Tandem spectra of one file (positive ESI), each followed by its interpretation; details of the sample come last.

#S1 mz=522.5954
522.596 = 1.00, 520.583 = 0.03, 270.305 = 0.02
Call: Ion formula C36H76N+; adduct and structure open. A better scan would help confirm this. Elutes at 720 s.

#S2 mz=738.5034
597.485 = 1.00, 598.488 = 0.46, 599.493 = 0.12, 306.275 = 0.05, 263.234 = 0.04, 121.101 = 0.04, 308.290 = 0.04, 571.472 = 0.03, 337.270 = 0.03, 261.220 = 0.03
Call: Ion formula C41H73NO8P+; adduct and structure open. Elutes at 608 s.

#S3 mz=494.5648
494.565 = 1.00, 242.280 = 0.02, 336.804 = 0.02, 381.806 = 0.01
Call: Ion formula probably C34H72N+. Elutes at 652 s.

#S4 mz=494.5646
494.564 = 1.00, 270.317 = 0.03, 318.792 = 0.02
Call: Ion formula C34H72N+; adduct and structure open. Class: Organonitrogen compounds. A better scan would help confirm this. Elutes at 715 s.
Assigned peaks: 270.317 C18H40N+ | 494.564 C34H72N+ (precursor)

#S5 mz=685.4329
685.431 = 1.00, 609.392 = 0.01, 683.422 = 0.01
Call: Ion formula probably C42H63NaO4P+. Another ion of the same compound would help confirm this. Elutes at 707 s.

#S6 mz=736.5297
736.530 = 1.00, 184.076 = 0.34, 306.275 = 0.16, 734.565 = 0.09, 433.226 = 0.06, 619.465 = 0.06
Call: Ion formula probably C42H75NO7P+. A better scan would help confirm this. Elutes at 597 s.

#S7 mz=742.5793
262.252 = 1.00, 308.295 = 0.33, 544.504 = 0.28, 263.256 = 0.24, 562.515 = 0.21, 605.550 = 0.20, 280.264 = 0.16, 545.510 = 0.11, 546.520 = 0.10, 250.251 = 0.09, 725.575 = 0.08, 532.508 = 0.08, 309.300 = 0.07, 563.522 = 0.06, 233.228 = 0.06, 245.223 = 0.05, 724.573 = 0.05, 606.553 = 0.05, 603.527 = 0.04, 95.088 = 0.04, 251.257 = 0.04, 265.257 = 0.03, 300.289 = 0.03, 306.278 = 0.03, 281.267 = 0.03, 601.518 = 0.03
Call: A weak lead: HexCer 36:2;O3, C42H79NO9, [M+H]+. Elutes at 628 s.
Assigned peaks: 233.228 C17H29+ | 250.251 C17H32N+ | 262.252 C18H32N+ | 280.264 C18H34NO+ | 308.295 C20H38NO+ | 532.508 C35H66NO2+ | 544.504 C36H66NO2+ | 546.520 C36H68NO2+ | 562.515 C36H68NO3+ | 563.522 C40H67O+ | 605.550 C39H73O4+ | 724.573 C42H78NO8+ (loss of H2O)

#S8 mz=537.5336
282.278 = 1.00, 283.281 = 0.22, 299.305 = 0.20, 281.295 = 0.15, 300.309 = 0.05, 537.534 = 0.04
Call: Tentatively N-[2-(hexadecanoylamino)ethyl]hexadecanamide, CCCCCCCCCCCCCCCC(=O)NCCNC(=O)CCCCCCCCCCCCCCC or a related isomer (C34H68N2O2, [M+H]+). Class: Fatty Acyls. Elutes at 718 s.
Assigned peaks: 281.295 C18H37N2+ | 282.278 C18H36NO+ | 299.305 C18H39N2O+ | 537.534 C34H69N2O2+ (precursor)
Structure candidates for C34H68N2O2 [M+H]+, most likely first: N-[2-(hexadecanoylamino)ethyl]hexadecanamide, CCCCCCCCCCCCCCCC(=O)NCCNC(=O)CCCCCCCCCCCCCCC, p=68% | not listed, p=32%

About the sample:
Source given for the study: food metagenome
Instrument: maXis
Sample: method: C18 reverse phase, positive ESI, maXis Impact HD; extract: ethanol-water; material: food
Title: GFOP - Food - Plate1-26;28
